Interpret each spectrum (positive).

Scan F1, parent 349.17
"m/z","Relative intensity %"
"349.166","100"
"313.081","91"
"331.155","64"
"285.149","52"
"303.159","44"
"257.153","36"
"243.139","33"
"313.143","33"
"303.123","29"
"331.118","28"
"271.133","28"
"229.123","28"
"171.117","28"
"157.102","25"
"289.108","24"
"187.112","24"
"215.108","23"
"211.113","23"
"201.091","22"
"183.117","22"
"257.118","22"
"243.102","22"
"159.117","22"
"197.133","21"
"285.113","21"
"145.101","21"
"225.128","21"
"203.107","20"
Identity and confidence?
No confident match or formula. RT 5.7 min.

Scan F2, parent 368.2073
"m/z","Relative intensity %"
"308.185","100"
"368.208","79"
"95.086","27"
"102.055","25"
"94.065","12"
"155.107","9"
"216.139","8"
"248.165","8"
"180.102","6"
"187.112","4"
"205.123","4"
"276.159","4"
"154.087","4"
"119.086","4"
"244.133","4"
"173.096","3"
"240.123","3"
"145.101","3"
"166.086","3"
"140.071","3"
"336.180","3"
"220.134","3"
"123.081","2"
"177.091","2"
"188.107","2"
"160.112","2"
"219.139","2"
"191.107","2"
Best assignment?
Fragments with one fitting formula: 155.107 C9H15O2+, 102.055 C4H8NO2+, 95.086 C7H11+, 94.065 C6H8N+. RT 5.7 min.

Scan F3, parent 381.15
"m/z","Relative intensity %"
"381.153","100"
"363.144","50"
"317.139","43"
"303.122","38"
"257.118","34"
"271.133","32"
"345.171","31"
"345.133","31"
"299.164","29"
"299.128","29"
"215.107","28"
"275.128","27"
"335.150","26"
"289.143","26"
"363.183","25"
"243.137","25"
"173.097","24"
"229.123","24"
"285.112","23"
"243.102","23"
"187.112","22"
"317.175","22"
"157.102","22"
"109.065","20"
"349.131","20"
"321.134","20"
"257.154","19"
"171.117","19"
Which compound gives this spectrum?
Probably not a sample metabolite as such: calcium adduct ion, CaC14H31NO6S+. (p = 0.60). RT 5.8 min.

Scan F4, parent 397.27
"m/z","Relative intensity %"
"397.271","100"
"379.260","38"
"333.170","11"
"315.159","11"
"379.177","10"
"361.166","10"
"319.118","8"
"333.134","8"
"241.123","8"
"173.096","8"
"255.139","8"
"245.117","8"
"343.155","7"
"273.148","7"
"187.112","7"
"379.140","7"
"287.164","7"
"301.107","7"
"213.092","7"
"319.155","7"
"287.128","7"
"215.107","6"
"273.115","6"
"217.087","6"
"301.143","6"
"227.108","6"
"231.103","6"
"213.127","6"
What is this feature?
No annotation. RT 5.8 min.

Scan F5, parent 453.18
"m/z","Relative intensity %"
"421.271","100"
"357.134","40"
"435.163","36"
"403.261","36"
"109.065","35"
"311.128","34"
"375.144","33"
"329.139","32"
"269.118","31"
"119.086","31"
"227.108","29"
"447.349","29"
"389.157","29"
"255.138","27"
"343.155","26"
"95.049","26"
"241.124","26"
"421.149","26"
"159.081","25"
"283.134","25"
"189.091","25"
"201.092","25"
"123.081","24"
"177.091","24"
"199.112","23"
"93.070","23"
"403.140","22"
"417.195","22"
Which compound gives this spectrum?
Fragments with one fitting formula: 123.081 C8H11O+, 119.086 C9H11+, 109.065 C7H9O+, 95.049 C6H7O+, 93.070 C7H9+. RT 5.8 min.

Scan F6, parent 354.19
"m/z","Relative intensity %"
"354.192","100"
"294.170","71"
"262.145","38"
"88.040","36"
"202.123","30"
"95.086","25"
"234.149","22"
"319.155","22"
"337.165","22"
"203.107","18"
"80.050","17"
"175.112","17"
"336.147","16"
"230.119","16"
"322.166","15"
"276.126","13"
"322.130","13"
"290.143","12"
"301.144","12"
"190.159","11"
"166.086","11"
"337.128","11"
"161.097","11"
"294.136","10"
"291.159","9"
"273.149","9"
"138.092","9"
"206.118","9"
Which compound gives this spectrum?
Fragments with one fitting formula: 138.092 C8H12NO+, 95.086 C7H11+, 88.040 C3H6NO2+, 80.050 C5H6N+. RT 5.8 min.

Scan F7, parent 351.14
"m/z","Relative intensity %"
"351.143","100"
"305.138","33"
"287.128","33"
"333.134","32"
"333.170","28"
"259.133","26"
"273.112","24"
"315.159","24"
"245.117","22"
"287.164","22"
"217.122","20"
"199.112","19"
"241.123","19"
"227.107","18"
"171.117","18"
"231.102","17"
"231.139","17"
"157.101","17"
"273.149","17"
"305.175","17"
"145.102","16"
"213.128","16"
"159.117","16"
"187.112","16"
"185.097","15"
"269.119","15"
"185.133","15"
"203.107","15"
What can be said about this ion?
Probably not a sample metabolite as such: calcium adduct ion, CaC18H28O2Cl+. (p = 0.54). RT 5.8 min.

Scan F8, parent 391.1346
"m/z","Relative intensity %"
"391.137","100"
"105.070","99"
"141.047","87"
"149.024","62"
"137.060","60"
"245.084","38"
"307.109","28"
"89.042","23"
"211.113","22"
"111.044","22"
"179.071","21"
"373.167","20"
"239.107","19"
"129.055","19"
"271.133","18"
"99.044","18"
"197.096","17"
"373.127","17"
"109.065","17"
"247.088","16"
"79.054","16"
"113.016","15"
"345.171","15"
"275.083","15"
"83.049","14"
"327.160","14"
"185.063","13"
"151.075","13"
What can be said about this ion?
Fragments with one fitting formula: 137.060 C8H9O2+, 129.055 C6H9O3+, 111.044 C6H7O2+, 109.065 C7H9O+, 105.070 C8H9+, 99.044 C5H7O2+, 83.049 C5H7O+, 79.054 C6H7+. RT 5.9 min.

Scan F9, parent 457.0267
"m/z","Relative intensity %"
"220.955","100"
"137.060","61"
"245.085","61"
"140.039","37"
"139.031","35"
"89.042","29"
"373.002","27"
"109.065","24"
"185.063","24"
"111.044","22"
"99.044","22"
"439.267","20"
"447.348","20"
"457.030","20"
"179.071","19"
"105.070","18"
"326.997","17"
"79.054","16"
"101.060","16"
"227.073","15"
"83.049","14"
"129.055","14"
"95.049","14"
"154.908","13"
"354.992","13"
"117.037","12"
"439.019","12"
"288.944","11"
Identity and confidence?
Fragments with one fitting formula: 129.055 C6H9O3+, 111.044 C6H7O2+, 109.065 C7H9O+, 105.070 C8H9+, 101.060 C5H9O2+, 99.044 C5H7O2+, 95.049 C6H7O+, 83.049 C5H7O+, 79.054 C6H7+. RT 5.9 min.

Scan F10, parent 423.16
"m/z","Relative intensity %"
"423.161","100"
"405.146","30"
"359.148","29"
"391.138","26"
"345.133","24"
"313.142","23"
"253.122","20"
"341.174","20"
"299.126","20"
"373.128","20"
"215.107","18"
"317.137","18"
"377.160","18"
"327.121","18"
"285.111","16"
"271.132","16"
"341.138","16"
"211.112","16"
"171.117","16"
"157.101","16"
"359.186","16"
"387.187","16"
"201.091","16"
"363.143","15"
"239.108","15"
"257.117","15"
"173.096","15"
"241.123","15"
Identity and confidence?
Reads as metal adduct ion. (p = 0.60). RT 6.0 min.

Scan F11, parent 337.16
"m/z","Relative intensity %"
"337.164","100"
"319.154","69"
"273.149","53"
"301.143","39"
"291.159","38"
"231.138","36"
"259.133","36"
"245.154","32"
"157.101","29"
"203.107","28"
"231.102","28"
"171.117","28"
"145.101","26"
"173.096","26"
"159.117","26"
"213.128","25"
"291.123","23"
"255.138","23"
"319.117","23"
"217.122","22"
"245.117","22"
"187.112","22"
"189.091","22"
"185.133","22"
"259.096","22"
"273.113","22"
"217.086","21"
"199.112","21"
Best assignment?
Probably not a sample metabolite as such: calcium adduct ion, CaC13H31NO4S+. (p = 0.70). RT 6.0 min.

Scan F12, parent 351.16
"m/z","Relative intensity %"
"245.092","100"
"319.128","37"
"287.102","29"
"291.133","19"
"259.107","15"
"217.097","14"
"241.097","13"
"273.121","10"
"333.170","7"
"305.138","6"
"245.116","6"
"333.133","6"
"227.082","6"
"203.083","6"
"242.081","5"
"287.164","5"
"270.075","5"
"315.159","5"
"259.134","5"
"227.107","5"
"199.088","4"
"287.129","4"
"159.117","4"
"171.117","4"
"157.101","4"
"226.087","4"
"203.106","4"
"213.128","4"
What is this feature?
Reads as metal adduct ion. (p = 0.62). RT 6.0 min.

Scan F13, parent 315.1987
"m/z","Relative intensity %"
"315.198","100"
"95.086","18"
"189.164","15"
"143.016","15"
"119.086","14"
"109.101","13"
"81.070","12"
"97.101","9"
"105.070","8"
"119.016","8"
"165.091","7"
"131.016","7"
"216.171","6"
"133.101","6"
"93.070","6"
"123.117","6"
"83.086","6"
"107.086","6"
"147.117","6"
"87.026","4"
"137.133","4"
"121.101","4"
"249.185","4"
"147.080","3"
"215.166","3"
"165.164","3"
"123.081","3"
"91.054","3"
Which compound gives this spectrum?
Fragments with one fitting formula: 165.164 C12H21+, 137.133 C10H17+, 123.117 C9H15+, 123.081 C8H11O+, 121.101 C9H13+, 109.101 C8H13+, 107.086 C8H11+, 105.070 C8H9+, 97.101 C7H13+, 95.086 C7H11+, 93.070 C7H9+, 91.054 C7H7+, 83.086 C6H11+, 81.070 C6H9+. RT 6.1 min.

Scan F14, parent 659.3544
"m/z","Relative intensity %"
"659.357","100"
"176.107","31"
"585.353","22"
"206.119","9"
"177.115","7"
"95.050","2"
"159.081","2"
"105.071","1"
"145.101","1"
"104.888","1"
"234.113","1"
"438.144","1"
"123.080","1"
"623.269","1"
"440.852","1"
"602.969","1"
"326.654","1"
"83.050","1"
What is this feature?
Fragments with one fitting formula: 95.050 C6H7O+. RT 6.1 min.

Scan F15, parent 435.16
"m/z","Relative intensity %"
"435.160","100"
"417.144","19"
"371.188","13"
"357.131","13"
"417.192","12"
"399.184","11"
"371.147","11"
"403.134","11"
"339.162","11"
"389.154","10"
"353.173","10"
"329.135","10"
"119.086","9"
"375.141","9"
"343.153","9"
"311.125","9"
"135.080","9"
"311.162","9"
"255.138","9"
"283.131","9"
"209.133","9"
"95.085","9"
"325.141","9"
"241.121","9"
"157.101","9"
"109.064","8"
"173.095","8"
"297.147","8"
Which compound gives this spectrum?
Probably not a sample metabolite as such: calcium adduct ion, CaC17H33NO7S+. (p = 0.54). RT 6.1 min.

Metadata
Source given for the study: environmental samples
MS platform: Q Exactive
This injection: extract: PPL solid-phase extraction, methanol elution; method: C18 reverse phase, positive ESI, Q Exactive; latitude and longitude as deposited: 34.85 N, 121.49 W; material: seawater dissolved organic matter
Project: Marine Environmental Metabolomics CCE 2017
